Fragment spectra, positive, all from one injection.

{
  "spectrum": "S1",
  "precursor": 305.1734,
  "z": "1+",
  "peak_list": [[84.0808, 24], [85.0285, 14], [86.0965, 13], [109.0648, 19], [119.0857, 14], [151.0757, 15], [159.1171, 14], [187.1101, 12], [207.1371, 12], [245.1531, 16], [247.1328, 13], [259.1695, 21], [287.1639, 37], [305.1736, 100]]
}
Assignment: Low-mass fragments fit 159.1171 C12H15+, 151.0757 C9H11O2+, 119.0857 C9H11+, 109.0648 C7H9O+, 86.0965 C5H12N+, 85.0285 C4H5O2+, 84.0808 C5H10N+. It comes off at 8.1 min.

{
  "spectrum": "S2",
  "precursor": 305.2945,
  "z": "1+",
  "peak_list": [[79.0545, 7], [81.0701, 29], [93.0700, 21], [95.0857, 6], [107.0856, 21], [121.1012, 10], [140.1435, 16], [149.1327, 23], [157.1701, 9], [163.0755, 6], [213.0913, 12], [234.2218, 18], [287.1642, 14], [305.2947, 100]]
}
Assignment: Low-mass fragments fit 157.1701 C9H21N2+, 149.1327 C11H17+, 140.1435 C9H18N+, 107.0856 C8H11+, 95.0857 C7H11+, 93.0700 C7H9+, 81.0701 C6H9+, 79.0545 C6H7+. It comes off at 8.4 min.

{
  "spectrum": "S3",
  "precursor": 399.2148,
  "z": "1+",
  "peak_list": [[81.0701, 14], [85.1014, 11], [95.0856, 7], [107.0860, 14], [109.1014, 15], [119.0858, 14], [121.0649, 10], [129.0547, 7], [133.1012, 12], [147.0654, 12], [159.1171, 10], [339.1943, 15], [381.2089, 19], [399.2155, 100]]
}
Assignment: Low-mass fragments fit 159.1171 C12H15+, 147.0654 C6H11O4+, 129.0547 C6H9O3+, 121.0649 C8H9O+, 119.0858 C9H11+, 109.1014 C8H13+, 107.0860 C8H11+, 95.0856 C7H11+, 85.1014 C6H13+, 81.0701 C6H9+. It comes off at 8.3 min.

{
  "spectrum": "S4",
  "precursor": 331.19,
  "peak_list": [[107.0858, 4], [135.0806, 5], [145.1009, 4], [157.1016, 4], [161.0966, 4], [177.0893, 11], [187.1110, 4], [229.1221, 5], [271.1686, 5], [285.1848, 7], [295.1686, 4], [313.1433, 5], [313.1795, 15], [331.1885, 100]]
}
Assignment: Low-mass fragments fit 135.0806 C9H11O+, 107.0858 C8H11+. It comes off at 7.8 min.

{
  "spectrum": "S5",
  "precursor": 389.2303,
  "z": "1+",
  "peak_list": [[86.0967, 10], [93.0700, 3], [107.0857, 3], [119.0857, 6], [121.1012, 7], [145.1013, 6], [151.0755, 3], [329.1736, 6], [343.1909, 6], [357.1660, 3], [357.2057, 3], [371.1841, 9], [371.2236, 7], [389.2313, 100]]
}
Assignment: Low-mass fragments fit 119.0857 C9H11+, 107.0857 C8H11+, 93.0700 C7H9+, 86.0967 C5H12N+. It comes off at 8.7 min.

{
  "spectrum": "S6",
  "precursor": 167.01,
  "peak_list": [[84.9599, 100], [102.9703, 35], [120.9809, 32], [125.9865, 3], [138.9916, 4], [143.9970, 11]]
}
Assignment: Likely calcium adduct ion: CaC3H8N2O2Na+. Estimated probability 0.86. It comes off at 8.7 min.

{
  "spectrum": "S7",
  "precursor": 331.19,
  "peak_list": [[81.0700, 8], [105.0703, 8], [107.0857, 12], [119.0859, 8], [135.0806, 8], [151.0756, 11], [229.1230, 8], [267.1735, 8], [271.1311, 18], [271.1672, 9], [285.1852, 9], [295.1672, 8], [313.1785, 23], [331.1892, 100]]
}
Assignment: Low-mass fragments fit 151.0756 C9H11O2+, 135.0806 C9H11O+, 119.0859 C9H11+, 107.0857 C8H11+, 105.0703 C8H9+, 81.0700 C6H9+. It comes off at 8.8 min.

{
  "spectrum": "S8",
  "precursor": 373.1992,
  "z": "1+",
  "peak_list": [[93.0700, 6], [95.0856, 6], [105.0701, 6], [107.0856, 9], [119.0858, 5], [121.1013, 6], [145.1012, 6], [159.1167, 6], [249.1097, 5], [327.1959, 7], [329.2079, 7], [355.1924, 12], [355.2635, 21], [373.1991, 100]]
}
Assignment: Low-mass fragments fit 159.1167 C12H15+, 119.0858 C9H11+, 107.0856 C8H11+, 105.0701 C8H9+, 95.0856 C7H11+, 93.0700 C7H9+. It comes off at 8.5 min.

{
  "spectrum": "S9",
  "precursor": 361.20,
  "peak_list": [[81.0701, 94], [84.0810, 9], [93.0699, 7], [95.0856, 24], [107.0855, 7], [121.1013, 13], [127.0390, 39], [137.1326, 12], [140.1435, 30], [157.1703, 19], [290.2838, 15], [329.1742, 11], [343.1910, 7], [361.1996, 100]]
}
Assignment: Low-mass fragments fit 157.1703 C9H21N2+, 140.1435 C9H18N+, 137.1326 C10H17+, 127.0390 C6H7O3+, 107.0855 C8H11+, 95.0856 C7H11+, 93.0699 C7H9+, 84.0810 C5H10N+, 81.0701 C6H9+. It comes off at 8.7 min.

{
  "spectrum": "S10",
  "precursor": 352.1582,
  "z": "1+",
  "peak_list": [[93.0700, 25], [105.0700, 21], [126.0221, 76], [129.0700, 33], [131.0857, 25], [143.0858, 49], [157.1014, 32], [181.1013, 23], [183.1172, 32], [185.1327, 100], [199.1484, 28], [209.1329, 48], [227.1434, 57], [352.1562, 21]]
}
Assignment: Low-mass fragments fit 143.0858 C11H11+, 131.0857 C10H11+, 129.0700 C10H9+, 105.0700 C8H9+, 93.0700 C7H9+. It comes off at 9.0 min.

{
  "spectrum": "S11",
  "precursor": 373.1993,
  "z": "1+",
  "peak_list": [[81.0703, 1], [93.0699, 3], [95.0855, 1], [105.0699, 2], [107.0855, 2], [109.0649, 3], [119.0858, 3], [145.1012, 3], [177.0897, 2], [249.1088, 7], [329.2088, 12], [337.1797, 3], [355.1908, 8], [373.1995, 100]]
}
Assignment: Low-mass fragments fit 119.0858 C9H11+, 109.0649 C7H9O+, 107.0855 C8H11+, 105.0699 C8H9+, 95.0855 C7H11+, 93.0699 C7H9+, 81.0703 C6H9+. It comes off at 8.6 min.

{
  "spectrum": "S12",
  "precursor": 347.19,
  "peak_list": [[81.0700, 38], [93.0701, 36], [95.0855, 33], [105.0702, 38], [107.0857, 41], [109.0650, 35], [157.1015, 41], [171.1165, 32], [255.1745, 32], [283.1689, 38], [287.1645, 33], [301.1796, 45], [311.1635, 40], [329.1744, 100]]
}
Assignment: Likely calcium adduct ion: CaC16H34NO2Cl+. Estimated probability 0.64. It comes off at 8.2 min.

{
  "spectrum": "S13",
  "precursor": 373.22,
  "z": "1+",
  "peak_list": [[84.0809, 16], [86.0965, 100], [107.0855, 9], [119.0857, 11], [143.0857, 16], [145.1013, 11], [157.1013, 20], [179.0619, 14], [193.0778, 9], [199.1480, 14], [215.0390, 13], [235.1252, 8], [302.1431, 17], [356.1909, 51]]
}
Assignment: Low-mass fragments fit 143.0857 C11H11+, 119.0857 C9H11+, 107.0855 C8H11+, 86.0965 C5H12N+, 84.0809 C5H10N+. It comes off at 7.8 min.

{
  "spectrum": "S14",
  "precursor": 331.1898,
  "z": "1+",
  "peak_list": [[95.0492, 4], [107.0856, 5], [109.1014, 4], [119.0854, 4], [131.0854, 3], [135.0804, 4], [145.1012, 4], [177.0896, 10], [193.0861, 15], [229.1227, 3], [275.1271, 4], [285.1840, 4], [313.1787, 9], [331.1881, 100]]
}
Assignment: Low-mass fragments fit 135.0804 C9H11O+, 131.0854 C10H11+, 119.0854 C9H11+, 109.1014 C8H13+, 107.0856 C8H11+, 95.0492 C6H7O+. It comes off at 8.3 min.

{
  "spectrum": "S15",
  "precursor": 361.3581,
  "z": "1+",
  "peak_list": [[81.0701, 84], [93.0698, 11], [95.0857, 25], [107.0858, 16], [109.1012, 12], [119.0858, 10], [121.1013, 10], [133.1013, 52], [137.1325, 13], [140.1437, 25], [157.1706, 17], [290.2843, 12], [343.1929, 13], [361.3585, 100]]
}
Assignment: Low-mass fragments fit 157.1706 C9H21N2+, 140.1437 C9H18N+, 137.1325 C10H17+, 119.0858 C9H11+, 109.1012 C8H13+, 107.0858 C8H11+, 95.0857 C7H11+, 93.0698 C7H9+, 81.0701 C6H9+. It comes off at 9.0 min.

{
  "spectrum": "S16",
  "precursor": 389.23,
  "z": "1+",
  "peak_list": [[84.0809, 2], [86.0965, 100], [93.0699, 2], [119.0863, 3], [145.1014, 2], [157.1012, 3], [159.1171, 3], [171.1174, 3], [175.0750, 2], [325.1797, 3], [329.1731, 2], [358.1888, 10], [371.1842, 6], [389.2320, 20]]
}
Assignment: Low-mass fragments fit 86.0965 C5H12N+. It comes off at 7.9 min.

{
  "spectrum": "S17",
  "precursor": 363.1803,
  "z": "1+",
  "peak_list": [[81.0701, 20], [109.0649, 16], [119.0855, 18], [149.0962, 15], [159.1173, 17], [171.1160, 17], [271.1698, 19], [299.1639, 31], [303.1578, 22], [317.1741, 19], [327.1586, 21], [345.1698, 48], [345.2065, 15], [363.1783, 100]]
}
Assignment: Low-mass fragments fit 159.1173 C12H15+, 149.0962 C10H13O+, 119.0855 C9H11+, 109.0649 C7H9O+, 81.0701 C6H9+. It comes off at 7.9 min.

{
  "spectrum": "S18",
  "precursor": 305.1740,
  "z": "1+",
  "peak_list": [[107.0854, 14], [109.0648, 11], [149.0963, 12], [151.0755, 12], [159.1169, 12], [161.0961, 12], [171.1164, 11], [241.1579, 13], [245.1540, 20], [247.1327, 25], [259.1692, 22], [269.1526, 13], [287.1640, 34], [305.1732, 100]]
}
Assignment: Low-mass fragments fit 171.1164 C13H15+, 159.1169 C12H15+, 149.0963 C10H13O+, 109.0648 C7H9O+, 107.0854 C8H11+. It comes off at 8.0 min.

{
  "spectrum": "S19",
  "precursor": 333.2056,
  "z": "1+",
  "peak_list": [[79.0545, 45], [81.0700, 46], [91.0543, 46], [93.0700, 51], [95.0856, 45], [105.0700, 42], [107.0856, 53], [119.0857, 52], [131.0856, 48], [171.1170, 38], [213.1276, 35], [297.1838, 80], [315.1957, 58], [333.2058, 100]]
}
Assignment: Low-mass fragments fit 171.1170 C13H15+, 131.0856 C10H11+, 119.0857 C9H11+, 107.0856 C8H11+, 105.0700 C8H9+, 95.0856 C7H11+, 93.0700 C7H9+, 91.0543 C7H7+, 81.0700 C6H9+, 79.0545 C6H7+. It comes off at 8.5 min.

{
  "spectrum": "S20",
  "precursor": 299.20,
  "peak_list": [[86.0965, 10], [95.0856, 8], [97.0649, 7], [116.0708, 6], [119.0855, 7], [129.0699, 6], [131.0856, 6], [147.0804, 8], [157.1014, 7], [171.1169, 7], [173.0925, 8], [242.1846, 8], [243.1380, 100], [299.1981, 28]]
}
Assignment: Low-mass fragments fit 171.1169 C13H15+, 131.0856 C10H11+, 129.0699 C10H9+, 119.0855 C9H11+, 97.0649 C6H9O+, 95.0856 C7H11+, 86.0965 C5H12N+. It comes off at 8.1 min.

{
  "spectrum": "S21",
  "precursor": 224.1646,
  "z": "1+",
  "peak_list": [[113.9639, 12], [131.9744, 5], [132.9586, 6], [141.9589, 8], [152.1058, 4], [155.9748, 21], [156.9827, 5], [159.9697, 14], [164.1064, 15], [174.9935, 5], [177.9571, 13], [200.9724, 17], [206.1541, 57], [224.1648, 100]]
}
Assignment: No annotation. It comes off at 8.2 min.

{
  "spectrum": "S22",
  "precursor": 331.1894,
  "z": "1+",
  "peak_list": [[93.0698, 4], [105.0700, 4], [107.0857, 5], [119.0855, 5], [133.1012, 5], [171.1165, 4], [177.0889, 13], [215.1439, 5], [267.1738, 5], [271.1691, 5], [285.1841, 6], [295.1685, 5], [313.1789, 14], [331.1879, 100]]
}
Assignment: Low-mass fragments fit 171.1165 C13H15+, 119.0855 C9H11+, 107.0857 C8H11+, 105.0700 C8H9+, 93.0698 C7H9+. It comes off at 8.2 min.

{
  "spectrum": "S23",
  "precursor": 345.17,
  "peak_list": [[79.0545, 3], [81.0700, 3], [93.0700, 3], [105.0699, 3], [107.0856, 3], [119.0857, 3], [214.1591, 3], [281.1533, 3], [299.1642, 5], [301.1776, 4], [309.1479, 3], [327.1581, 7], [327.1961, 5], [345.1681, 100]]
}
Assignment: Low-mass fragments fit 119.0857 C9H11+, 107.0856 C8H11+, 105.0699 C8H9+, 93.0700 C7H9+, 81.0700 C6H9+, 79.0545 C6H7+. It comes off at 7.8 min.

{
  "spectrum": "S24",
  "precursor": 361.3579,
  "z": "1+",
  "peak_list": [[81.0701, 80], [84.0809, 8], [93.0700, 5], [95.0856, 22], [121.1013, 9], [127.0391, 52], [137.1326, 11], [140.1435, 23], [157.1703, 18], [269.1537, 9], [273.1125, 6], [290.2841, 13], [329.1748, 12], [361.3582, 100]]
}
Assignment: Low-mass fragments fit 157.1703 C9H21N2+, 140.1435 C9H18N+, 137.1326 C10H17+, 127.0391 C6H7O3+, 95.0856 C7H11+, 93.0700 C7H9+, 84.0809 C5H10N+, 81.0701 C6H9+. It comes off at 8.7 min.

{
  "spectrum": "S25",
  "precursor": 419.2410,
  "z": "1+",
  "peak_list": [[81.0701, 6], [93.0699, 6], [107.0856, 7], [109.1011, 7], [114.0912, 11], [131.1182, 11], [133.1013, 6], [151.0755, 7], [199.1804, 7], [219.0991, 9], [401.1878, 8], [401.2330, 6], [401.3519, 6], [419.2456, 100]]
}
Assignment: Low-mass fragments fit 151.0755 C9H11O2+, 131.1182 C6H15N2O+, 114.0912 C6H12NO+, 109.1011 C8H13+, 107.0856 C8H11+, 93.0699 C7H9+, 81.0701 C6H9+. It comes off at 8.0 min.

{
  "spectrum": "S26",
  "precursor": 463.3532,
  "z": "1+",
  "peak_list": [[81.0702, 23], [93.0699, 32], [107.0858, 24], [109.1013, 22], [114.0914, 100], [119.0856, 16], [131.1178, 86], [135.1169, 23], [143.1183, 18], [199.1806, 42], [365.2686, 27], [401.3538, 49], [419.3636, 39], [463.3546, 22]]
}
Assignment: Low-mass fragments fit 143.1183 C7H15N2O+, 135.1169 C10H15+, 131.1178 C6H15N2O+, 119.0856 C9H11+, 114.0914 C6H12NO+, 109.1013 C8H13+, 107.0858 C8H11+, 93.0699 C7H9+, 81.0702 C6H9+. It comes off at 7.7 min.

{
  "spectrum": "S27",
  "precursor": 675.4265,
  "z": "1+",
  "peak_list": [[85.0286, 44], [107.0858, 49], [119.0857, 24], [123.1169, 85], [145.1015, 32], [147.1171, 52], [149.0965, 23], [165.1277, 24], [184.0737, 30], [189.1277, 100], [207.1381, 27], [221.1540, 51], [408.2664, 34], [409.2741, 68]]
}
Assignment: Low-mass fragments fit 165.1277 C11H17O+, 149.0965 C10H13O+, 147.1171 C11H15+, 123.1169 C9H15+, 119.0857 C9H11+, 107.0858 C8H11+, 85.0286 C4H5O2+. It comes off at 9.0 min.

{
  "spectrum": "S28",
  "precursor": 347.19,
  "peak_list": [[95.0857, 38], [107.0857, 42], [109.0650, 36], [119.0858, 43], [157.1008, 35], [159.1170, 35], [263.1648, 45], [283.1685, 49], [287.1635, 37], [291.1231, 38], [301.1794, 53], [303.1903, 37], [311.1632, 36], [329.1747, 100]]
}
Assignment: Low-mass fragments fit 159.1170 C12H15+, 119.0858 C9H11+, 109.0650 C7H9O+, 107.0857 C8H11+, 95.0857 C7H11+. It comes off at 8.0 min.

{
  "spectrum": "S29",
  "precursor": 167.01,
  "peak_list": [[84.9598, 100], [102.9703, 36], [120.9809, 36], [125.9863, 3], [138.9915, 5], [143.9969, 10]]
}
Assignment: Likely calcium adduct ion: CaC3H8N2O2Na+. Estimated probability 0.86. It comes off at 8.8 min.

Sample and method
Source given for the study: environmental samples
MS platform: Q Exactive
Study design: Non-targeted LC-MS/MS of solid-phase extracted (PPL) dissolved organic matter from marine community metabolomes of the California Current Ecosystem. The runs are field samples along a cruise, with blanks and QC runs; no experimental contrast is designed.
Sample metadata: latitude and longitude as deposited: 34.85 N, 121.44 W; extract: PPL solid-phase extraction, methanol elution; method: C18 reverse phase, positive ESI, Q Exactive; material: seawater dissolved organic matter
Study: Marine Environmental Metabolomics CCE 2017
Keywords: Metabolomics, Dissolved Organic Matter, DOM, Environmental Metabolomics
